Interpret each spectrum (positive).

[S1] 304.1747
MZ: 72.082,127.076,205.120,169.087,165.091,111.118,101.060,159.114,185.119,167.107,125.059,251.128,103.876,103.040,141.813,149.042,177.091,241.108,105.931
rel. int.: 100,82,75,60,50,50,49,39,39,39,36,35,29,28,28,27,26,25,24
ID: Tentative composition C14H26NO6+. It comes off at 5.9 min. CE 30.
Peak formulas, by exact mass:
  251.128: C14H19O4+
  241.108: C12H17O5+
  185.119: C10H17O3+
  177.091: C11H13O2+
  169.087: C9H13O3+
  167.107: C10H15O2+
  165.091: C10H13O2+
  127.076: C7H11O2+
  125.059: C7H9O2+
  111.118: C8H15+
  103.040: C4H7O3+
  101.060: C5H9O2+
  72.082: C4H10N+

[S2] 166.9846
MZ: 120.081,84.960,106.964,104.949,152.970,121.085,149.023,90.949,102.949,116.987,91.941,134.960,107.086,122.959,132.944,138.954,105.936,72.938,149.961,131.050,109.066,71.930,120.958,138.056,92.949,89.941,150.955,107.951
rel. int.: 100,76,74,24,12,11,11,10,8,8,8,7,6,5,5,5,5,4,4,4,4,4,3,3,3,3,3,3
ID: Reads as inorganic or metal-containing ion. It comes off at 5.9 min. CE 30.

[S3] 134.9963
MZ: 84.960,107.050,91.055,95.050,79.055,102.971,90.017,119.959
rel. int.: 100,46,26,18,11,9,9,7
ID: Unknown. It comes off at 5.8 min. CE 30.

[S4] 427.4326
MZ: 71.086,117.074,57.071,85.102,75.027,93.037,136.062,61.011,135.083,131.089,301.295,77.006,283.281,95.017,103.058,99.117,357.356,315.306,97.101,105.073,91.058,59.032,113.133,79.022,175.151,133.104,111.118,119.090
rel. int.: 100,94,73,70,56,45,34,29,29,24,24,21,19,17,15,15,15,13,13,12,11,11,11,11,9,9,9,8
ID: Fragments with one fitting formula: 136.062 C5H6N5+, 113.133 C8H17+, 111.118 C8H15+, 99.117 C7H15+, 97.101 C7H13+, 85.102 C6H13+, 71.086 C5H11+. It comes off at 5.9 min. CE 30.

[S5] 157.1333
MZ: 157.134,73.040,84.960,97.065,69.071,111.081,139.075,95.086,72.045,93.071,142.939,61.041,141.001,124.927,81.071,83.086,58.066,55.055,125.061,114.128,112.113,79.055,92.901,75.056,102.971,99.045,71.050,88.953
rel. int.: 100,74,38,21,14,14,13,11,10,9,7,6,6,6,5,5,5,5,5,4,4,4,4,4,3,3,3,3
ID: Likely formula C8H16N2O ([M+H]+, ion C8H17N2O+). It comes off at 5.9 min. CE 30.
Peak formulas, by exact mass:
  157.134: C8H17N2O+ precursor
  114.128: C7H16N+
  112.113: C7H14N+
  111.081: C7H11O+
  97.065: C6H9O+
  95.086: C7H11+
  93.071: C7H9+
  83.086: C6H11+
  81.071: C6H9+
  79.055: C6H7+
  75.056: C2H7N2O+
  73.040: C2H5N2O+
  72.045: C3H6NO+
  69.071: C5H9+
  58.066: C3H8N+
  55.055: C4H7+

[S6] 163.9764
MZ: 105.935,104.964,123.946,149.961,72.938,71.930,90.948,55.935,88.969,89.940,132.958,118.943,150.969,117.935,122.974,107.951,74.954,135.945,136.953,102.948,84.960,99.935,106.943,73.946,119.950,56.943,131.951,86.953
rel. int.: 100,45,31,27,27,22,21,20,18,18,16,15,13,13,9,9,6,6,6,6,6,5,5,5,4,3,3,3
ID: Reads as inorganic or metal-containing ion. It comes off at 5.8 min. CE 30.

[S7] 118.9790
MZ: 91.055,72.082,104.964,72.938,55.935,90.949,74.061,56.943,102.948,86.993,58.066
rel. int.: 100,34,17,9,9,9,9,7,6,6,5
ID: Reads as inorganic or metal-containing ion. This scan alone may not settle the call. It comes off at 5.9 min. CE 30.

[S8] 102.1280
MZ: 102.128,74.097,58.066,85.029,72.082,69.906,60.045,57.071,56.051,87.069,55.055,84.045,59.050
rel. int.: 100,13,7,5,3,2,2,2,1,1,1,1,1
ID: Losses from the precursor: C2H4 to 74.097, C2H7N to 57.071. Fragments with one fitting formula: 74.097 C4H12N+. It comes off at 5.9 min. CE 30.

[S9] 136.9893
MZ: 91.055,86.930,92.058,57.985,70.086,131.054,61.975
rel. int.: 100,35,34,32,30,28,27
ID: Reads as inorganic or metal-containing ion. This scan alone may not settle the call. It comes off at 5.8 min. CE 30.

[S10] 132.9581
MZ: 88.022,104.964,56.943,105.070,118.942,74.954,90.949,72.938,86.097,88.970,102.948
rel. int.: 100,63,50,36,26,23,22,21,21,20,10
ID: Reads as inorganic or metal-containing ion. The spectrum may be mixed. It comes off at 5.9 min. CE 30.

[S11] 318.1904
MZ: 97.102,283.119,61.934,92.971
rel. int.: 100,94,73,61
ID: Composition C15H28NO6+; not identified further. This scan alone may not settle the call. Some main peaks are unassigned, so the spectrum may be mixed. It comes off at 5.9 min. CE 30.

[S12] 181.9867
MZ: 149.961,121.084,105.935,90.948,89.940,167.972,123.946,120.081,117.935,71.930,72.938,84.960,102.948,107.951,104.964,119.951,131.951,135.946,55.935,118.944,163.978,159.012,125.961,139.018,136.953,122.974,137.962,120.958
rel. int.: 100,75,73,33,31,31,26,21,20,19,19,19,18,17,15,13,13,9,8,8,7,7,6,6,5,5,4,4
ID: Reads as inorganic or metal-containing ion. It comes off at 5.8 min. CE 30.

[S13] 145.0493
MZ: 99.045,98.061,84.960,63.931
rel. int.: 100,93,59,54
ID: Composition C6H9O4+; not identified further. Some main peaks are unassigned, so the spectrum may be mixed. It comes off at 5.9 min. CE 30.

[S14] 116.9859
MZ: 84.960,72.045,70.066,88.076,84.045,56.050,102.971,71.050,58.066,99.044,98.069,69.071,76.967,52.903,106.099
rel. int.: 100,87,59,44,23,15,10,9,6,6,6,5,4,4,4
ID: Losses from the precursor: CH4O to 84.960. It comes off at 5.9 min. CE 30.

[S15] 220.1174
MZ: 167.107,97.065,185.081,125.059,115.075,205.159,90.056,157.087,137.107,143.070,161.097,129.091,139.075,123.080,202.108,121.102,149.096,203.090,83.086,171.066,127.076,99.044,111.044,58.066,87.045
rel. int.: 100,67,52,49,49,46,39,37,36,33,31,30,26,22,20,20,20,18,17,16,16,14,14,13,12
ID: Composition C9H18NO5+; not identified further. It comes off at 5.8 min. CE 30.
Peak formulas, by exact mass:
  202.108: C9H16NO4+
  185.081: C9H13O4+
  171.066: C8H11O4+
  157.087: C8H13O3+
  143.070: C7H11O3+
  139.075: C8H11O2+
  129.091: C7H13O2+
  127.076: C7H11O2+
  125.059: C7H9O2+
  123.080: C8H11O+
  115.075: C6H11O2+
  111.044: C6H7O2+
  99.044: C5H7O2+
  97.065: C6H9O+
  87.045: C4H7O2+
  83.086: C6H11+

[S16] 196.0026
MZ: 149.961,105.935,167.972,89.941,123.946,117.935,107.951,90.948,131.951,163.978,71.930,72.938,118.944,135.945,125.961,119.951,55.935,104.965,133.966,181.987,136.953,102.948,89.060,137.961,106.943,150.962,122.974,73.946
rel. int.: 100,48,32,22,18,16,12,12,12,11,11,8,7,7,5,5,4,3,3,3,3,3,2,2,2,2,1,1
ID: Reads as inorganic or metal-containing ion. It comes off at 5.9 min. CE 30.

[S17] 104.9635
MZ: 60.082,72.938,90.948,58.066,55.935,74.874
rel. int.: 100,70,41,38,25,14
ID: Probably not a sample metabolite as such: iron adduct ion, FeCH5O2+. It comes off at 5.9 min. CE 30.

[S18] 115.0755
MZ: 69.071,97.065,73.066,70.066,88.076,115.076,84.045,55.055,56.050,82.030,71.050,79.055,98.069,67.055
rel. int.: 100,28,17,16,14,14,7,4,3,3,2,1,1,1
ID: Losses from the precursor: H2O to 97.065, C2H2O to 73.066, CH2O2 to 69.071. Fragments with one fitting formula: 97.065 C6H9O+, 73.066 C4H9O+, 69.071 C5H9+. It comes off at 5.9 min. CE 30.

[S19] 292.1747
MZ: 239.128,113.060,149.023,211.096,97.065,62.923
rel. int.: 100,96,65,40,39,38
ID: Likely formula C13H22O6 ([M+NH4]+, ion C13H26NO6+). It comes off at 5.8 min. CE 30.
Peak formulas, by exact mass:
  239.128: C13H19O4+
  149.023: C8H5O3+
  113.060: C6H9O2+
  97.065: C6H9O+

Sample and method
Organism or sample type: Homo sapiens
MS platform: Agilent 6545 QTOF
Preparation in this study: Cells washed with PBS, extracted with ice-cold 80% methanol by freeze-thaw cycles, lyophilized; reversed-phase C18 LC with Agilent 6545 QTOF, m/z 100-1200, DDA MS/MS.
Sample metadata: extract: 80% methanol; genotype: KDM2B knockdown (shKDM2B); material: breast cancer cells; strain: MDA-MB-231; chromatography: Reversed phase; Agilent InfityLab Poroshell 120 SB-C18 (100 x 2.1mm, 2.7um)
Title: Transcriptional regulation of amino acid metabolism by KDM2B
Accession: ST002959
